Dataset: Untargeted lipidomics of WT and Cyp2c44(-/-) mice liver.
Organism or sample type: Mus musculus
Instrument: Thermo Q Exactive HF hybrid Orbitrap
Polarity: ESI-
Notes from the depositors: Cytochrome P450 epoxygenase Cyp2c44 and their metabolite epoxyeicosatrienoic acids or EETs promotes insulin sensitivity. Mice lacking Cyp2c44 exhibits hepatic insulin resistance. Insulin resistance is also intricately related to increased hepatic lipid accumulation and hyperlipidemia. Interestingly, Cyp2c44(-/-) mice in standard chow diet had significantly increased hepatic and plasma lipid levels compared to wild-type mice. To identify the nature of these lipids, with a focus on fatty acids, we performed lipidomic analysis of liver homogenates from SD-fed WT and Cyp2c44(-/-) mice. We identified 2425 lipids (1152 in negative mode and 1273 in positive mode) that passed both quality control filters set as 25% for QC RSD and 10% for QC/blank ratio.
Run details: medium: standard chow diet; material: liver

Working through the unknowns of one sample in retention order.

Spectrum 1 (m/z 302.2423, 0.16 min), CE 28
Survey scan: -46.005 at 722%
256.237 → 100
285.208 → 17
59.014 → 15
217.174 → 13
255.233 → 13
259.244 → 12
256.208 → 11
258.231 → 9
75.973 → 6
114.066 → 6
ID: Ion formula C17H33O4-; adduct and structure open. What was isolated is the M+1 isotope of that ion.

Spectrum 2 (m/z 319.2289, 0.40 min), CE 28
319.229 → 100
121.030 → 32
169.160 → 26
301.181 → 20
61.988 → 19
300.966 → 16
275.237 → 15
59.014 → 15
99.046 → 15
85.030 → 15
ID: Tentative composition C20H31O3-. The spectrum may be mixed.

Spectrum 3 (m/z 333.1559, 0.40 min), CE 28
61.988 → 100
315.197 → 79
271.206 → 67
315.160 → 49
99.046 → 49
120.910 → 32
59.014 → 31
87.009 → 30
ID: Tentative composition C15H25O8-. This ion alone may not settle the call. The spectrum may be mixed.

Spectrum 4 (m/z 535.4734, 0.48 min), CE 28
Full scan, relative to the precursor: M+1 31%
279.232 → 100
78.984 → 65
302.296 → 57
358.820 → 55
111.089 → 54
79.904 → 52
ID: Tentative composition C34H63O4-. Some main peaks are unassigned, so the spectrum may be mixed.

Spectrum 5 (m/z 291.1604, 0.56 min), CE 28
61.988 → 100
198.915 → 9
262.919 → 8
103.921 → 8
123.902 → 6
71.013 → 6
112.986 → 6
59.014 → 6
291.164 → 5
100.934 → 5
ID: Ion formula C17H23O4-; adduct and structure open. A better scan would help confirm this. Some main peaks are unassigned, so the spectrum may be mixed. The spectrum may be mixed.

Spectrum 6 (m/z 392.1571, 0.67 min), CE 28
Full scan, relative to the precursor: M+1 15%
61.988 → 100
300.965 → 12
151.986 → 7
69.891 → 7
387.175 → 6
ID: Candidate ion formulas, none certain: C16H26NO10- 0.66.

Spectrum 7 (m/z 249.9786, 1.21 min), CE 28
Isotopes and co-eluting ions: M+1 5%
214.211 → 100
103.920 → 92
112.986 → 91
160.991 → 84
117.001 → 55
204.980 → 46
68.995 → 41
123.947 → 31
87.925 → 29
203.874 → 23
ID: Likely inorganic or metal-containing ion.

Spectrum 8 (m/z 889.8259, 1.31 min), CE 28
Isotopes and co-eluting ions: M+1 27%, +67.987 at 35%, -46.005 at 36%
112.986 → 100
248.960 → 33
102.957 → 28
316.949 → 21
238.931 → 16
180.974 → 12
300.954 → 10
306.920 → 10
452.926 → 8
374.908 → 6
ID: Tentative composition C57H109O6-. Some main peaks are unassigned, so the spectrum may be mixed.

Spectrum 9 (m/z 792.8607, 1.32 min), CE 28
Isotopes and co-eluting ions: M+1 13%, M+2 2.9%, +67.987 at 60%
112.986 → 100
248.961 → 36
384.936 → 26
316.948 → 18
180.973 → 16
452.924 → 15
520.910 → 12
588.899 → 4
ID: Probably not a sample metabolite as such: salt cluster ion, C12H8O20F6Na9-.

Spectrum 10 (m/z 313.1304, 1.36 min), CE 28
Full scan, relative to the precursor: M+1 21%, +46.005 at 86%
313.129 → 100 [precursor]
87.009 → 39 [C3H3O3-]
92.928 → 26
59.014 → 26 [C2H3O2-]
127.040 → 18 [C6H7O3- (C9H14O4 lost)]
102.957 → 18
75.008 → 17 [C2H3O3-]
99.045 → 16 [C5H7O2-]
139.077 → 16 [C8H11O2- (C7H10O5 lost)]
134.047 → 16
ID: C15H21O7-; most likely C15H22O7 as [M-H]-. No structure assigned. This ion alone may not settle the call.

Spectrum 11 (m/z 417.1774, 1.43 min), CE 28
87.009 → 100 [C3H3O3-]
112.986 → 61
371.169 → 51
99.045 → 40 [C5H7O2-]
97.066 → 38 [C6H9O-]
59.014 → 36 [C2H3O2-]
57.035 → 33 [C3H5O-]
185.082 → 32 [C9H13O4-]
113.061 → 31 [C6H9O2-]
373.225 → 30
ID: Tentative composition C19H29O10-. The spectrum may be mixed.

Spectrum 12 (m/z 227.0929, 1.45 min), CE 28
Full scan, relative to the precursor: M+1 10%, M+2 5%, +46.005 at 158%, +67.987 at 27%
183.005 → 100
155.108 → 71 [C9H15O2- (C2O3 lost)]
227.093 → 68 [precursor]
139.113 → 59 [C9H15O- (C2O4 lost)]
57.035 → 23 [C3H5O- (C8H10O4 lost)]
97.066 → 22 [C6H9O- (C5H6O4 lost)]
83.050 → 20 [C5H7O- (C6H8O4 lost)]
59.014 → 19 [C2H3O2- (C9H12O3 lost)]
125.061 → 19 [C7H9O2- (C4H6O3 lost)]
127.040 → 18 [C6H7O3- (C5H8O2 lost)]
ID: C11H15O5-; most likely C11H16O5 as [M-H]-. No structure assigned.

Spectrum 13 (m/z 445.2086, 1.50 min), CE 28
87.009 → 100 [C3H3O3-]
143.072 → 55 [C7H11O3-]
112.986 → 37
97.066 → 36 [C6H9O-]
59.014 → 32 [C2H3O2-]
57.035 → 31 [C3H5O-]
99.046 → 30 [C5H7O2-]
113.061 → 25 [C6H9O2-]
89.025 → 21 [C3H5O3-]
127.040 → 16 [C6H7O3-]
ID: Tentative composition C21H33O10-. The spectrum may be mixed.

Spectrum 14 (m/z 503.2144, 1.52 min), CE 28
87.009 → 100 [C3H3O3-]
112.986 → 63
143.072 → 45 [C7H11O3-]
59.014 → 41 [C2H3O2-]
99.046 → 40 [C5H7O2-]
57.035 → 39 [C3H5O-]
97.066 → 36 [C6H9O-]
113.061 → 36 [C6H9O2-]
213.114 → 35 [C11H17O4-]
68.995 → 21
ID: Tentative composition C23H35O12-. The spectrum may be mixed.

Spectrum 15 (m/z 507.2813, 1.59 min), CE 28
87.009 → 100 [C3H3O3-]
57.035 → 86 [C3H5O-]
97.066 → 77 [C6H9O-]
507.281 → 63 [precursor]
61.988 → 61
113.061 → 55 [C6H9O2-]
99.046 → 53 [C5H7O2-]
59.014 → 45 [C2H3O2-]
112.986 → 41
95.051 → 36 [C6H7O-]
ID: Tentative composition C24H43O11-. This ion alone may not settle the call. The spectrum may be mixed.

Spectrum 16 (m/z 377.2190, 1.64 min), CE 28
57.035 → 100 [C3H5O-]
97.066 → 72 [C6H9O-]
73.029 → 62 [C3H5O2-]
113.061 → 50 [C6H9O2-]
99.045 → 49 [C5H7O2-]
87.009 → 48 [C3H3O3-]
61.988 → 47
59.014 → 46 [C2H3O2-]
331.176 → 29 [C16H27O7- (C2H6O lost)]
71.013 → 27 [C3H3O2-]
ID: Tentative composition C18H33O8-. The spectrum may be mixed.

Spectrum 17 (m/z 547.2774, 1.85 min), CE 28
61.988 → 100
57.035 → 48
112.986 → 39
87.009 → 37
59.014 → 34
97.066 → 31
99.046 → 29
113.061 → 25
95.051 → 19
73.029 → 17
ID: Low-mass fragments fit 113.061 C6H9O2-, 99.046 C5H7O2-, 97.066 C6H9O-, 95.051 C6H7O-, 87.009 C3H3O3-, 59.014 C2H3O2-, 57.035 C3H5O-. The spectrum may be mixed.

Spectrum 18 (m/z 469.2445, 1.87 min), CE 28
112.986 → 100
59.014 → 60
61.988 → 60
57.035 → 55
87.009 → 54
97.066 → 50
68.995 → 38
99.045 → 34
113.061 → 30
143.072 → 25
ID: Low-mass fragments fit 143.072 C7H11O3-, 113.061 C6H9O2-, 99.045 C5H7O2-, 97.066 C6H9O-, 87.009 C3H3O3-, 59.014 C2H3O2-, 57.035 C3H5O-. The spectrum may be mixed.

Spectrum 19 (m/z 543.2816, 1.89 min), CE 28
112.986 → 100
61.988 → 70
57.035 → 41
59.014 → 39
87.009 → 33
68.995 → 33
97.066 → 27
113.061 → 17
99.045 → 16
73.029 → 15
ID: Tentative composition C27H43O11-. The spectrum may be mixed.

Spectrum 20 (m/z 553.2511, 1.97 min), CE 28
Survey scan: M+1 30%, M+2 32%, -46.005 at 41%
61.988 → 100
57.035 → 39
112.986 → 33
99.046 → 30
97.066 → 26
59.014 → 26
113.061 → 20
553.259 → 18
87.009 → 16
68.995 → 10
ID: Low-mass fragments fit 113.061 C6H9O2-, 99.046 C5H7O2-, 97.066 C6H9O-, 87.009 C3H3O3-, 59.014 C2H3O2-, 57.035 C3H5O-.

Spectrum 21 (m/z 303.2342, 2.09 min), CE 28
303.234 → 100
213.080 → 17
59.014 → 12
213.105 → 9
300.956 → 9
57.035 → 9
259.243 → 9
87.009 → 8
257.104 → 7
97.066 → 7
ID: Low-mass fragments fit 97.066 C6H9O-, 87.009 C3H3O3-, 59.014 C2H3O2-, 57.035 C3H5O-. The spectrum may be mixed.

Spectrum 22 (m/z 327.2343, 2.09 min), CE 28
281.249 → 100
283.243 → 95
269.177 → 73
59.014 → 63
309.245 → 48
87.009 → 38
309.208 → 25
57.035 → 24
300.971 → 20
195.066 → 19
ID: Tentative composition C22H31O2-. The spectrum may be mixed.

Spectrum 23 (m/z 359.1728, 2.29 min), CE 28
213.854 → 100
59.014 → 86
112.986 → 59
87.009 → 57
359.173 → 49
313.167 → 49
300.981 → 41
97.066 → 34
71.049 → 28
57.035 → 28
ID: Mass differences fit CH2O2 to 313.167. Low-mass fragments fit 97.066 C6H9O-, 87.009 C3H3O3-, 59.014 C2H3O2-, 57.035 C3H5O-. The spectrum may be mixed.

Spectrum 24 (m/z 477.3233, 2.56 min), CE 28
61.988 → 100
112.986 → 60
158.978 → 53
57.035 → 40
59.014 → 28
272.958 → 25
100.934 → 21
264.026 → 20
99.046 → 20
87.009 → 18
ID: Low-mass fragments fit 99.046 C5H7O2-, 87.009 C3H3O3-, 59.014 C2H3O2-, 57.035 C3H5O-. The spectrum may be mixed.

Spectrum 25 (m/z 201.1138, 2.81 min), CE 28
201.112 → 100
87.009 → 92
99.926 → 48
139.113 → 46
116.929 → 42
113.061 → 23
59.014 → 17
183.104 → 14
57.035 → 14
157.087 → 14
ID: Low-mass fragments fit 157.087 C8H13O3-, 139.113 C9H15O-, 113.061 C6H9O2-, 87.009 C3H3O3-, 59.014 C2H3O2-, 57.035 C3H5O-. The spectrum may be mixed.

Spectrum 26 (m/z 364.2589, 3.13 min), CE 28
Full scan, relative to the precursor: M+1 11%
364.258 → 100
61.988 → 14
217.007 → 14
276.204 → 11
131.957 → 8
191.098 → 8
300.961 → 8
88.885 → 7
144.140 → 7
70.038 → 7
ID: Tentative composition C22H35O4-. What was isolated is the M+1 isotope of that ion.

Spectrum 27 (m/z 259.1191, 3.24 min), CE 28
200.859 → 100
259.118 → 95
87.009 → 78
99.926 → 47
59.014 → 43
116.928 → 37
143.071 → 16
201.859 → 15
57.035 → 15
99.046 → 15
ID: Tentative composition C12H19O6-. The call may need more than this one scan. The spectrum may be mixed.

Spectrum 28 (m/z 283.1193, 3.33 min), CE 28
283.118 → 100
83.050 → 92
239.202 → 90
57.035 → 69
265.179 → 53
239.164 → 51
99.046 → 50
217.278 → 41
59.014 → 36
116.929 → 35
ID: Tentative composition C14H19O6-. The call may need more than this one scan. The spectrum may be mixed.

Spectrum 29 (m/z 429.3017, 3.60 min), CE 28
429.302 → 100 [precursor]
411.291 → 15 [C27H39O3- (H2O lost)]
112.986 → 5
68.995 → 2
412.292 → 1
87.009 → 1 [C3H3O3-]
61.988 → 1
100.934 → 1
305.215 → 1
115.921 → 1
ID: [M-H]- of C27H42O4; a weak lead is CC(CCCC(C)C1CCC2C3C(O)CC4=CC(=O)CCC4(C)C3CCC12C)C(=O)O or something close to it. Likely class: Steroids and steroid derivatives. The spectrum may be mixed.
Structure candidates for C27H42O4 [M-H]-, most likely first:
- CC(CCCC(C)C1CCC2C3C(O)CC4=CC(=O)CCC4(C)C3CCC12C)C(=O)O 21%
- CC12CCC(=O)C=C1CC(CCCCCCC(=O)O)C1C2CCC2(C)C1CCC2(C)O 9%
- CC(CCCC(C)C1CCC2C3CCC4=CC(=O)CC(O)C4(C)C3CCC12C)C(=O)O 4%
- something else 66%

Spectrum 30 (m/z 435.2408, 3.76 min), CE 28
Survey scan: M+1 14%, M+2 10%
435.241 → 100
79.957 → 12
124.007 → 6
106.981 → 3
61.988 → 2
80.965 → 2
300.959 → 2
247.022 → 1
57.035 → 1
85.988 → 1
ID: Ion formula C24H36NO4S-; adduct and structure open. Likely class: Fatty Acyls. What was isolated is the M+1 isotope of that ion.

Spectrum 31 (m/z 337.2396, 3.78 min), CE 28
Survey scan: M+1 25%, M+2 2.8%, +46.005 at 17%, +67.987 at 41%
337.239 → 100 [precursor]
145.051 → 21 [C6H9O4- (C14H24 lost)]
319.230 → 20
59.014 → 11 [C2H3O2-]
101.061 → 9 [C5H9O2-]
71.013 → 8
57.035 → 7 [C3H5O-]
191.181 → 6 [C14H23- (C6H10O4 lost)]
73.029 → 6 [C3H5O2-]
300.971 → 5
ID: Ion formula C20H33O4-; adduct and structure open. A better scan would help confirm this.

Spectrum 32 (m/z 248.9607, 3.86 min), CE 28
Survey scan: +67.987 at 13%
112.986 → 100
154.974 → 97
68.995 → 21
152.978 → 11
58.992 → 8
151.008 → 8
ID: Likely inorganic or metal-containing ion.

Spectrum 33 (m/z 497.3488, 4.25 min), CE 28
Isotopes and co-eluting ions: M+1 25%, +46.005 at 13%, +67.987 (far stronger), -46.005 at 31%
497.348 → 100 [precursor]
297.244 → 29 [C18H33O3-]
327.255 → 24 [C19H35O4- (C9H14O3 lost)]
59.014 → 16 [C2H3O2-]
300.988 → 13
300.944 → 13
87.009 → 12 [C3H3O3-]
112.986 → 8
57.035 → 8 [C3H5O-]
73.029 → 6 [C3H5O2-]
ID: Tentative composition C28H49O7-.

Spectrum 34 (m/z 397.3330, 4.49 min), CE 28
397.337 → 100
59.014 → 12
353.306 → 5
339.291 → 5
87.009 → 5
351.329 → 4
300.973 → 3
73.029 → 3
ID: Candidate ion formulas, none certain: C24H45O4- 0.97. Under C24H45O4-: fragment formulas: 353.306 C22H41O3-, 351.329 C23H43O2-, 339.291 C21H39O3-, 87.009 C3H3O3-, 73.029 C3H5O2-, 59.014 C2H3O2-. The spectrum may be mixed.
